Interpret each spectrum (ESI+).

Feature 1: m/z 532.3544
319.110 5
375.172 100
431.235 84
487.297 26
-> Neutral losses: C2H7N to 487.297. Tentative formulas, best first: C31H51NO4P+ (100% of fragment height). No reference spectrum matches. RT 16.5 min.

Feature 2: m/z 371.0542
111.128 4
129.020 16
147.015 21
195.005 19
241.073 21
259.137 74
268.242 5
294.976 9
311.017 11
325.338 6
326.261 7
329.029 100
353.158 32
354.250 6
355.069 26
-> Reads as metal adduct ion. This scan alone may not settle the call. Confidence 0.76. RT 16.6 min.

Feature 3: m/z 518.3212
146.982 100 C2H5NaO4P+
313.274 66 C19H37O3+
459.248 76 C21H41NaO7P+ loss of C3H9N
518.321 15 precursor
-> Ion C24H50NNaO7P+, likely [M+Na]+ of C24H50NO7P; structure open. Likely class: Glycerophospholipids. Confidence 1.00. RT 16.7 min.

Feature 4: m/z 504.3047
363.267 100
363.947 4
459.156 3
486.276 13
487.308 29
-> Tentative formulas, best first: C23H48NNaO7P+ (50% of fragment height). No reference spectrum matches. RT 16.8 min.

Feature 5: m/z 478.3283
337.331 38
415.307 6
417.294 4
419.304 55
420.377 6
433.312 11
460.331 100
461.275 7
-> Ion formula C24H49NO6P+; adduct and structure open. This scan alone may not settle the call. RT 16.9 min.

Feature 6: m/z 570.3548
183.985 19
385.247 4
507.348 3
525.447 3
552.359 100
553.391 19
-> Ion formula C30H53NO7P+; adduct and structure open. This scan alone may not settle the call. Some main peaks are unassigned, so the spectrum may be mixed. RT 17.2 min.

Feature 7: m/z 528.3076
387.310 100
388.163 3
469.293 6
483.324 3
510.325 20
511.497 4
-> Ion formula C27H47NO7P+; adduct and structure open. This scan alone may not settle the call. RT 17.2 min.

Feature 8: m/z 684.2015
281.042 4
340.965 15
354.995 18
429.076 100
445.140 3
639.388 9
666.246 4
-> Reads as siloxane background ion. This scan alone may not settle the call. Confidence 0.93. RT 17.2 min.

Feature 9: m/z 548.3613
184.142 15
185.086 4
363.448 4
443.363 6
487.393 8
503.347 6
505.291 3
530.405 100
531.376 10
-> Ion formula probably C28H53NO7P+. The selected precursor is its M+2 isotope peak. RT 17.2 min.

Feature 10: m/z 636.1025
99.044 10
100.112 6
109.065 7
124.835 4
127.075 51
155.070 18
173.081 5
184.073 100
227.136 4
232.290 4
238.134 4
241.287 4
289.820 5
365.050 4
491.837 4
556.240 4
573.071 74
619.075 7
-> Fragments with one fitting formula: 155.070 C8H11O3+, 127.075 C7H11O2+, 109.065 C7H9O+, 100.112 C6H14N+, 99.044 C5H7O2+. Formula: undetermined. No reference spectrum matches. RT 17.2 min.

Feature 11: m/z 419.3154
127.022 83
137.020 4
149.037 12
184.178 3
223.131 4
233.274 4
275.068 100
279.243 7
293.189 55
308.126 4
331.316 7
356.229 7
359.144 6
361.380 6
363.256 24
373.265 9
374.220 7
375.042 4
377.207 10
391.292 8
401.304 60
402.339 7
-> Ion formula probably C26H43O4+. Some main peaks are unassigned, so the spectrum may be mixed. RT 17.4 min.

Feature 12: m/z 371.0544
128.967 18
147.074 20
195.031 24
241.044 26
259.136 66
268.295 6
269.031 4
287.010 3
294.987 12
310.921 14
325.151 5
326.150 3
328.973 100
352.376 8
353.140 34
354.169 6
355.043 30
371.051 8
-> Reads as metal adduct ion. This scan alone may not settle the call. Confidence 0.72. RT 17.6 min.

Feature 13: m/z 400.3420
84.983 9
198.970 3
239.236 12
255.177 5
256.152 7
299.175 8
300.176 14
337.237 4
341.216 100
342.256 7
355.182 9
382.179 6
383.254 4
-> Ion formula probably C23H46NO4+. Some main peaks are unassigned, so the spectrum may be mixed. RT 17.6 min.

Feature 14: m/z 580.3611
184.001 100 C3H7NO6P+
324.096 5
434.210 3
549.594 4
550.208 36
562.286 17
-> Ion formula probably C28H55NO9P+. This scan alone may not settle the call. Confidence 0.59. RT 17.7 min.

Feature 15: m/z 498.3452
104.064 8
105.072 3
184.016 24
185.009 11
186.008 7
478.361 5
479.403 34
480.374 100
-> Ion formula probably C24H51NO7P+. The selected precursor is its M+2 isotope peak. RT 17.7 min.

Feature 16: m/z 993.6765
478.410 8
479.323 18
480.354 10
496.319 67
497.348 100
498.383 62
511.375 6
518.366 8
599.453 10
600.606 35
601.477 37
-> Ion formula probably C48H101N2O14P2+. The selected precursor is its M+2 isotope peak. Confidence 0.54. RT 17.9 min.

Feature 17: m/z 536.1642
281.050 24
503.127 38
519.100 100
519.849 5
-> Reads as siloxane background ion. This scan alone may not settle the call. Confidence 0.93. RT 17.9 min.

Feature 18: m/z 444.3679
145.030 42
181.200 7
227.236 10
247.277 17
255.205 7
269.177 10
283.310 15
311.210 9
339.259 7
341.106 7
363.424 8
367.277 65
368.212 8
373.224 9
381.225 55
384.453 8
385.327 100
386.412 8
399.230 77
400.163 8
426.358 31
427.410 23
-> Ion formula probably C25H50NO5+. RT 18.2 min.

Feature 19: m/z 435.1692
98.984 11 H4O4P+
117.010 10
147.020 6 C5H8O3P+
165.031 25 C5H10O4P+
183.042 70
229.002 100 C5H11O6P2+
379.107 10 C15H25O7P2+ loss of C4H8
435.168 6 precursor
-> Ion C19H33O7P2+, likely [M+H]+ of C19H32O7P2; structure open. Confidence 0.81. RT 18.3 min.
Structure candidates for C19H32O7P2 [M+H]+, most likely first: CC(C)(C)c1ccc(OP2OCC(CO)(COP(O)O)CO2)c(C(C)(C)C)c1 (in silico) (18%); none of these (82%)

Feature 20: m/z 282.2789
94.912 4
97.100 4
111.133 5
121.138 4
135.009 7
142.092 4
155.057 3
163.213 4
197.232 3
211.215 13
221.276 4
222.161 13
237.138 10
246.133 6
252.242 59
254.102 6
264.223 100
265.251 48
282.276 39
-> Ion formula probably C18H36NO+. RT 18.3 min.

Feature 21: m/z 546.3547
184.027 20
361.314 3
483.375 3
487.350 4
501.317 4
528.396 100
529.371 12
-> Ion formula C28H53NO7P+; adduct and structure open. This scan alone may not settle the call. Some main peaks are unassigned, so the spectrum may be mixed. RT 18.5 min.

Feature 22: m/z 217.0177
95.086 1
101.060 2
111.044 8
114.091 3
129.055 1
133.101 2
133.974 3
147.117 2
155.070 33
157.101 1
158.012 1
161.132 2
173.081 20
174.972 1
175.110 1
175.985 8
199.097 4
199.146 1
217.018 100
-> Fragments with one fitting formula: 111.044 C6H7O2+. Formula: undetermined. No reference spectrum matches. RT 18.5 min.

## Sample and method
Species: Mus musculus
Instrument: LTQ Orbitrap Velos Pro
Method: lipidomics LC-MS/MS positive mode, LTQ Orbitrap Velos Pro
Time: 1 days
Treatment: mock inoculation (PBS)
Material: lung
Data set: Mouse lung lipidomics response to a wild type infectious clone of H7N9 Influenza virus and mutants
